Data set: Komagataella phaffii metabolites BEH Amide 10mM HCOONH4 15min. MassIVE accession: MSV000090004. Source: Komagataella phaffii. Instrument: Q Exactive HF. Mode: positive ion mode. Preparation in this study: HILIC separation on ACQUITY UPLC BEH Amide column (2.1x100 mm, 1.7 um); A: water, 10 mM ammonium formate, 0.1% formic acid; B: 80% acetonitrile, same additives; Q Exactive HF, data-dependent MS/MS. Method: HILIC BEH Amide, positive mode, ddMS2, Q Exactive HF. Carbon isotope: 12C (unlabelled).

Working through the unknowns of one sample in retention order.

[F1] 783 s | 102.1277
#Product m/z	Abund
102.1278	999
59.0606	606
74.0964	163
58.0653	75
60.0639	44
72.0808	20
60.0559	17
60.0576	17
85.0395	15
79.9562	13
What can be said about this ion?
Ion C6H16N+, likely [M+H]+ of C6H15N; structure open.

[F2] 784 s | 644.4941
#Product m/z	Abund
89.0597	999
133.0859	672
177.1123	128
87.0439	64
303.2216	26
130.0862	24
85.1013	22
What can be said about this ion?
Ion C32H70NO11+, likely [M+NH4]+ of C32H66O11; structure open. Likely class: Organooxygen compounds.
Assigned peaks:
87.0439: C4H7O2+
89.0597: C4H9O2+
133.0859: C6H13O3+
177.1123: C8H17O4+
Ranked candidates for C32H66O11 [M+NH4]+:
CCCCCCCCCCCCOCCOCCOCCOCCOCCOCCOCCOCCOCCOCCO (20%)
CC(C)CC(C)CC(CC(C)C)OCCOCCOCCOCCOCCOCCOCCOCCOCCOCCO (6%)
CCCCCCCCCCC(C)OCCOCCOCCOCCOCCOCCOCCOCCOCCOCCO (in silico) (4%)
other (70%)

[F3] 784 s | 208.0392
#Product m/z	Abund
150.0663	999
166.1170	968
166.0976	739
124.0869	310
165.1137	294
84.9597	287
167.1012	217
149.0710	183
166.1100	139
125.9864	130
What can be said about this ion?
No annotation.

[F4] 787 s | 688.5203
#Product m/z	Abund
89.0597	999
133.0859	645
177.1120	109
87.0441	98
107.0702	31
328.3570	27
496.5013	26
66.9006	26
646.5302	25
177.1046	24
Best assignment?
Ion C34H74NO12+, likely [M+NH4]+ of C34H70O12; structure open.
Assigned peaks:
87.0441: C4H7O2+
89.0597: C4H9O2+
133.0859: C6H13O3+
177.1120: C8H17O4+
Ranked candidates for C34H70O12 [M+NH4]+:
CCCCCCCCCCCCOCCOCCOCCOCCOCCOCCOCCOCCOCCOCCOCCO (19%)
CCCCCCCCCCC(C)OCCOCCOCCOCCOCCOCCOCCOCCOCCOCCOCCO (in silico) (4%)
other (77%)

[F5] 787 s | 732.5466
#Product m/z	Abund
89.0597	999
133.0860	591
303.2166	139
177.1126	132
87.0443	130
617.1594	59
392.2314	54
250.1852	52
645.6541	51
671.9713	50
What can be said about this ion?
[M+NH4]+ of C36H74O13; a weak lead is CCCCCCCCCCCCOCCOCCOCCOCCOCCOCCOCCOCCOCCOCCOCCOCCO or something close to it. Likely class: Organooxygen compounds.
Assigned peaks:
87.0443: C4H7O2+
89.0597: C4H9O2+
133.0860: C6H13O3+
177.1126: C8H17O4+
303.2166: C16H31O5+
Ranked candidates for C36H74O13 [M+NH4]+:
CCCCCCCCCCCCOCCOCCOCCOCCOCCOCCOCCOCCOCCOCCOCCOCCO (36%)
CCCCCCCCCCCCC(O)COCCOCCOCCOCCOCCOCCOCCOCCOCCOCCOCCO (3%)
other (61%)

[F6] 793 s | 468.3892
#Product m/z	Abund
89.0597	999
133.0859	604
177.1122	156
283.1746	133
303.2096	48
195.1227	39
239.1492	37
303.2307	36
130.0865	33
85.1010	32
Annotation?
Ion C24H54NO7+, likely [M+NH4]+ of C24H50O7; structure open. Likely class: Organooxygen compounds.
Assigned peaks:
283.1746: C12H27O7+
Ranked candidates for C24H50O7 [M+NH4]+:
Hexaethylene glycol monododecyl ether, CCCCCCCCCCCCOCCOCCOCCOCCOCCOCCO (21%)
CCCCCCCCCCC(C)OCCOCCOCCOCCOCCOCCO (in silico) (5%)
other (74%)

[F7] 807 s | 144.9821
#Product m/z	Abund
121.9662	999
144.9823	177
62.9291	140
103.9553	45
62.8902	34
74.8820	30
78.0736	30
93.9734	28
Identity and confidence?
Likely inorganic or metal-containing ion. A better scan would help confirm this.

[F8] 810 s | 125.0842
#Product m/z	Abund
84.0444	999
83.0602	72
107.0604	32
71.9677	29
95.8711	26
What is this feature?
Low-mass fragments fit 84.0444 C4H6NO+.

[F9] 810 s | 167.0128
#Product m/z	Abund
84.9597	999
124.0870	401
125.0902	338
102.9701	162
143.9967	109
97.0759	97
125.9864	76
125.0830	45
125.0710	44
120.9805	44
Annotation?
Probably not a sample metabolite as such: calcium adduct ion, CaC5H7N2O2+.

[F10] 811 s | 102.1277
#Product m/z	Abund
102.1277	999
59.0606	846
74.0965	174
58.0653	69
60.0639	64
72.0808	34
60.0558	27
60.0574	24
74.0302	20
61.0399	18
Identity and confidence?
Ion C6H16N+, likely [M+H]+ of C6H15N; structure open.

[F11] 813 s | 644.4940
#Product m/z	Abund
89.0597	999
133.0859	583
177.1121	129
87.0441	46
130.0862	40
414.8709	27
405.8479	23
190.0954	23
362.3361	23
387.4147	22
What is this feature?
Ion C32H70NO11+, likely [M+NH4]+ of C32H66O11; structure open. Likely class: Organooxygen compounds.
Assigned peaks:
87.0441: C4H7O2+
89.0597: C4H9O2+
133.0859: C6H13O3+
177.1121: C8H17O4+
Ranked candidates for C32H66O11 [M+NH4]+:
CCCCCCCCCCCCOCCOCCOCCOCCOCCOCCOCCOCCOCCOCCO (20%)
CC(C)CC(C)CC(CC(C)C)OCCOCCOCCOCCOCCOCCOCCOCCOCCOCCO (6%)
CCCCCCCCCCC(C)OCCOCCOCCOCCOCCOCCOCCOCCOCCOCCO (in silico) (4%)
other (70%)

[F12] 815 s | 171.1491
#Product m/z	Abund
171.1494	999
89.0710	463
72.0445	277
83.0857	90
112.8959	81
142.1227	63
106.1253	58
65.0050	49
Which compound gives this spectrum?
Ion C9H19N2O+, likely [M+H]+ of C9H18N2O; structure open.
Assigned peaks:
72.0445: C3H6NO+ (loss of C6H13N)
83.0857: C6H11+ (loss of C3H8N2O)
89.0710: C3H9N2O+ (loss of C6H10)
142.1227: C8H16NO+ (loss of CH3N)
171.1494: C9H19N2O+ (precursor)
Ranked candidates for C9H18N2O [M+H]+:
3-Cyclohexyl-1,1-dimethylurea, CN(C)C(=O)NC1CCCCC1 (14%)
other (86%)

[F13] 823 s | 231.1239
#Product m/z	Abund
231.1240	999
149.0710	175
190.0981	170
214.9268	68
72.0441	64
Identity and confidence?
Best ion formula, uncertain: C12H15N4O+.
Assigned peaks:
72.0441: C3H6NO+
149.0710: C8H9N2O+ (loss of C4H6N2)
190.0981: C10H12N3O+ (loss of C2H3N)
231.1240: C12H15N4O+ (precursor)

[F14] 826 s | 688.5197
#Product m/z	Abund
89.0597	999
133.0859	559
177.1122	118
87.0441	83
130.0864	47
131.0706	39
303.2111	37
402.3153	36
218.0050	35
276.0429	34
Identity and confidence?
Ion C34H74NO12+, likely [M+NH4]+ of C34H70O12; structure open. Likely class: Organooxygen compounds.
Assigned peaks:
87.0441: C4H7O2+
89.0597: C4H9O2+
133.0859: C6H13O3+
177.1122: C8H17O4+
Ranked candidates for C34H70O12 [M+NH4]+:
CCCCCCCCCCCCOCCOCCOCCOCCOCCOCCOCCOCCOCCOCCOCCO (19%)
CCCCCCCCCCC(C)OCCOCCOCCOCCOCCOCCOCCOCCOCCOCCOCCO (in silico) (4%)
other (77%)

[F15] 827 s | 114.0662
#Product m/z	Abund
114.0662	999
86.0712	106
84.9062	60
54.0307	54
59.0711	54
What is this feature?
Ion C4H8N3O+, likely [M+H]+ of C4H7N3O; structure open.
